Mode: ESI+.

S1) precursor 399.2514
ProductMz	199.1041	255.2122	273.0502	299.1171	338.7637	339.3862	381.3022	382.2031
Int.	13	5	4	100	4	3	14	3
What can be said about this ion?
Ion formula probably C18H40O7P+. A better scan would help confirm this. Some main peaks are unassigned, so the spectrum may be mixed. Elutes at 77.0 min.

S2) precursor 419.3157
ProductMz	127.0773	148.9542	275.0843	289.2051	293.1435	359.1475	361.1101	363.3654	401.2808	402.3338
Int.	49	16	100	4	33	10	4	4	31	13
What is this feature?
Ion formula probably C26H43O4+. A better scan would help confirm this. Some main peaks are unassigned, so the spectrum may be mixed. Elutes at 76.1 min.

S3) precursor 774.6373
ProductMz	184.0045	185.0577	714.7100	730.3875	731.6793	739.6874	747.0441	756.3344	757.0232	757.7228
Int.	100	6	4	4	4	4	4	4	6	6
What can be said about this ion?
Composition C44H89NO7P+; not identified further. A better scan would help confirm this. Elutes at 75.9 min.

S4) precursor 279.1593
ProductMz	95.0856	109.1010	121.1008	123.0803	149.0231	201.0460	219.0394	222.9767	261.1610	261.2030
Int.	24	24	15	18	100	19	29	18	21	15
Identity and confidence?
Ion C16H23O4+, likely [M+H]+ of C16H22O4; structure open. Confidence 0.85. Elutes at 77.2 min.
Candidates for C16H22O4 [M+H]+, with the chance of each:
  Dibutyl phthalate, CCCCOC(=O)c1ccccc1C(=O)OCCCC, p=7%
  Octyl hydrogen phthalate, CCCCCCCCOC(=O)c1ccccc1C(=O)O, p=4%
  other, p=89%
Peaks:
  95.0856: C7H11+
  109.1010: C8H13+
  121.1008: C9H13+
  123.0803: C8H11O+
  149.0231: C8H5O3+

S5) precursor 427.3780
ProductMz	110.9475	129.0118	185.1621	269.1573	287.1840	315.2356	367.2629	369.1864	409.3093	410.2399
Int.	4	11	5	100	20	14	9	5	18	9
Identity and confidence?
Composition C26H51O4+; not identified further. A better scan would help confirm this. Some main peaks are unassigned, so the spectrum may be mixed. Elutes at 76.3 min.

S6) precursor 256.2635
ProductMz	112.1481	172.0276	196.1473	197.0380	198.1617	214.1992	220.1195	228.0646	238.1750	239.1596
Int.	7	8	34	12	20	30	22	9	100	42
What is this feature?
Ion formula probably C16H34NO+. Some main peaks are unassigned, so the spectrum may be mixed. Elutes at 77.1 min.

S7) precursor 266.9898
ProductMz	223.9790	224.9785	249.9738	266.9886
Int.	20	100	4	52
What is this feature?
Likely inorganic or metal-containing ion. Confidence 0.80. Elutes at 76.8 min.

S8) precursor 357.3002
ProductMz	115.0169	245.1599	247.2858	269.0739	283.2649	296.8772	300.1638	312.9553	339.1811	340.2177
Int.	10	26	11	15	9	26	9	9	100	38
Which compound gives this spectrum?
Composition C21H41O4+; not identified further. A better scan would help confirm this. Some main peaks are unassigned, so the spectrum may be mixed. Elutes at 77.5 min.

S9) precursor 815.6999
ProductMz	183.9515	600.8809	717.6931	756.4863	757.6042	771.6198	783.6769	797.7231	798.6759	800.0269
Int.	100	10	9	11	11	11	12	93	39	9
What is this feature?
Ion formula probably C47H96N2O6P+. A better scan would help confirm this. Elutes at 76.9 min.

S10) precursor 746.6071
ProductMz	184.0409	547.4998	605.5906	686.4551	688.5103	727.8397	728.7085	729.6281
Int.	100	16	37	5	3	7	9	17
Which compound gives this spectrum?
Ion formula probably C42H85NO7P+. A better scan would help confirm this. Elutes at 77.0 min.

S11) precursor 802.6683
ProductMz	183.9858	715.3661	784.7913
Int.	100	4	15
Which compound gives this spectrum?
Ion formula probably C46H93NO7P+. A better scan would help confirm this. Elutes at 76.2 min.

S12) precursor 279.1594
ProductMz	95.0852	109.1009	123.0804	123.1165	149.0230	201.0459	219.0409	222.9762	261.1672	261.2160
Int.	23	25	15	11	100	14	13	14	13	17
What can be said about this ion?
Ion C16H23O4+, likely [M+H]+ of C16H22O4; structure open. Likely class: Benzene and substituted derivatives. Confidence 0.79. Elutes at 76.1 min.
Peaks:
  95.0852: C7H11+
  109.1009: C8H13+
  123.0804: C8H11O+
  123.1165: C9H15+
  149.0230: C8H5O3+

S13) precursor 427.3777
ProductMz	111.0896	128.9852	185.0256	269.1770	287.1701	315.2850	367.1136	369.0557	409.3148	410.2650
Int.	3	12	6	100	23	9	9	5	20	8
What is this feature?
Composition C26H51O4+; not identified further. A better scan would help confirm this. Some main peaks are unassigned, so the spectrum may be mixed. Elutes at 77.4 min.

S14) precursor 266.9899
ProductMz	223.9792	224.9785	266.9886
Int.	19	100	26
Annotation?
Likely inorganic or metal-containing ion. Confidence 0.80. Elutes at 75.7 min.

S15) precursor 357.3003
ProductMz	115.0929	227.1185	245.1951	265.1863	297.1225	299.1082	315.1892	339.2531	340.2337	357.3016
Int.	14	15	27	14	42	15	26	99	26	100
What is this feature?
Ion formula probably C21H41O4+. A better scan would help confirm this. Some main peaks are unassigned, so the spectrum may be mixed. Elutes at 76.4 min.

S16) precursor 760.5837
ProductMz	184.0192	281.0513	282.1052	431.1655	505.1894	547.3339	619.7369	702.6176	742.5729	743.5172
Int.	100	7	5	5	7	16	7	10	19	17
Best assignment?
Ion formula probably C42H83NO8P+. A better scan would help confirm this. Some main peaks are unassigned, so the spectrum may be mixed. Elutes at 76.4 min.

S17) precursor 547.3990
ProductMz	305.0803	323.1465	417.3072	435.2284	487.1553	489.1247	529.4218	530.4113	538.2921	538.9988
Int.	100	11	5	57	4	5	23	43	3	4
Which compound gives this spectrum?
Composition C33H55O6+; not identified further. A better scan would help confirm this. Some main peaks are unassigned, so the spectrum may be mixed. Elutes at 76.9 min.

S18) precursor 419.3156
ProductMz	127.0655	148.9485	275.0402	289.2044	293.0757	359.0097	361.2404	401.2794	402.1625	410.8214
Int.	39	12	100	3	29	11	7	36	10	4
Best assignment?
Composition C26H43O4+; not identified further. A better scan would help confirm this. Some main peaks are unassigned, so the spectrum may be mixed. Elutes at 77.2 min.

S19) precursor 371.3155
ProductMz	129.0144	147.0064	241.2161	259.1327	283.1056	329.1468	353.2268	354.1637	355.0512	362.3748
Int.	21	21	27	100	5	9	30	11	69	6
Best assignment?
Composition C22H43O4+; not identified further. A better scan would help confirm this. Some main peaks are unassigned, so the spectrum may be mixed. Elutes at 76.6 min.

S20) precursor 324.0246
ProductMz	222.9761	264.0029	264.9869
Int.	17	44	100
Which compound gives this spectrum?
Neutral losses: C2H4O2 to 264.0029. Ranked ion formulas (unconfirmed): C8H16KNO8P+ 0.68. Top candidate: [M+K]+ of C8H16NO8P. Under C8H16KNO8P+: main product ions: 264.9869 C6H11KO7P+, 264.0029 C6H12KNO6P+, 222.9761 C4H9KO6P+. Elutes at 77.3 min.

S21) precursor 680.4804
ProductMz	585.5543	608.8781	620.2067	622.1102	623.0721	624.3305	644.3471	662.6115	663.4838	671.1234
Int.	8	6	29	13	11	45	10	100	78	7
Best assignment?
Ion formula probably C42H67NO4P+. This ion alone may not settle the call. Elutes at 77.3 min.

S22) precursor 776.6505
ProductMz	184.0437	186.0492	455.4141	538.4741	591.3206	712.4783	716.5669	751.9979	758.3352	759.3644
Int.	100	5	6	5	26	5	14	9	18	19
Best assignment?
Ion formula probably C44H91NO7P+. A better scan would help confirm this. Confidence 0.65. Elutes at 76.7 min.

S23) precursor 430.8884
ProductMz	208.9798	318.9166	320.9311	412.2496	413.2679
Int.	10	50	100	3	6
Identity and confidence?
Likely inorganic or metal-containing ion. Confidence 0.80. Elutes at 76.5 min.

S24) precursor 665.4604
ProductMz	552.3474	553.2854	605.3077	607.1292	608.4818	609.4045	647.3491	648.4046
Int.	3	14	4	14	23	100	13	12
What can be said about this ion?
[M+H]+ of C42H63O4P; best candidate, uncertain: Tris(2,4-di-tert-butylphenyl)phosphate, CC(C)(C)c1ccc(OP(=O)(Oc2ccc(C(C)(C)C)cc2C(C)(C)C)Oc2ccc(C(C)(C)C)cc2C(C)(C)C)c(C(C)(C)C)c1. The selected precursor is its M+2 isotope peak. Confidence 0.59. Elutes at 77.4 min.

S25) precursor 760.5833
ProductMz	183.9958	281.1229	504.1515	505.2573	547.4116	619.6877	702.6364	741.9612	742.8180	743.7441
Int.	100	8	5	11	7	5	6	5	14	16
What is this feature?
Ion formula probably C42H83NO8P+. A better scan would help confirm this. Elutes at 77.5 min.

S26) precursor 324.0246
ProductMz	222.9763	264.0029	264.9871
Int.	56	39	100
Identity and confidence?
Neutral losses: C2H4O2 to 264.0029. Ranked ion formulas (unconfirmed): C8H16KNO8P+ 0.68. Top candidate: [M+K]+ of C8H16NO8P. Under C8H16KNO8P+: fragment formulas: 264.9871 C6H11KO7P+, 264.0029 C6H12KNO6P+, 222.9763 C4H9KO6P+. Elutes at 76.1 min.

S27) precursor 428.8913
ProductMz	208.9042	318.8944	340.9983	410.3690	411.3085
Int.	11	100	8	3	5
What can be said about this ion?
Likely inorganic or metal-containing ion. Confidence 0.80. Elutes at 76.6 min.

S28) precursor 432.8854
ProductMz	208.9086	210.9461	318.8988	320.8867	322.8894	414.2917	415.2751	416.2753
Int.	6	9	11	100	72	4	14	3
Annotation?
Likely inorganic or metal-containing ion. A better scan would help confirm this. Confidence 0.78. Elutes at 76.9 min.

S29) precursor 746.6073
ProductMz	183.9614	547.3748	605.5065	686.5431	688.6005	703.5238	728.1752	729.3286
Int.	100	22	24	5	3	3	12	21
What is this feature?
Ion formula probably C42H85NO7P+. A better scan would help confirm this. Some main peaks are unassigned, so the spectrum may be mixed. Elutes at 75.8 min.

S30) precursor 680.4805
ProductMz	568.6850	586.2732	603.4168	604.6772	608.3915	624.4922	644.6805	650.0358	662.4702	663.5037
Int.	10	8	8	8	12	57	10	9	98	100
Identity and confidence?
Ion formula probably C42H67NO4P+. This ion alone may not settle the call. Confidence 0.54. Elutes at 76.1 min.
Peaks:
  662.4702: C42H65NO3P+ (H2O lost)

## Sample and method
Organism: Homo sapiens
Mass spectrometer: LTQ Orbitrap Velos
Study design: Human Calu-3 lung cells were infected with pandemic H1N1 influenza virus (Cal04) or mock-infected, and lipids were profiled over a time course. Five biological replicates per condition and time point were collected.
Preparation in this study: MPLEx chloroform/methanol extraction of cell monolayers; lipid (organic) phase analysed by LC-MS/MS on an LTQ Orbitrap Velos, positive mode, C18 (HSST3) column.
Time: 0 h
Material: cultured lung cells, lipid extract
Strain: Calu-3
Extract: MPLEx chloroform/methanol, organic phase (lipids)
Treatment: pandemic H1N1 influenza virus (Cal04)
Method: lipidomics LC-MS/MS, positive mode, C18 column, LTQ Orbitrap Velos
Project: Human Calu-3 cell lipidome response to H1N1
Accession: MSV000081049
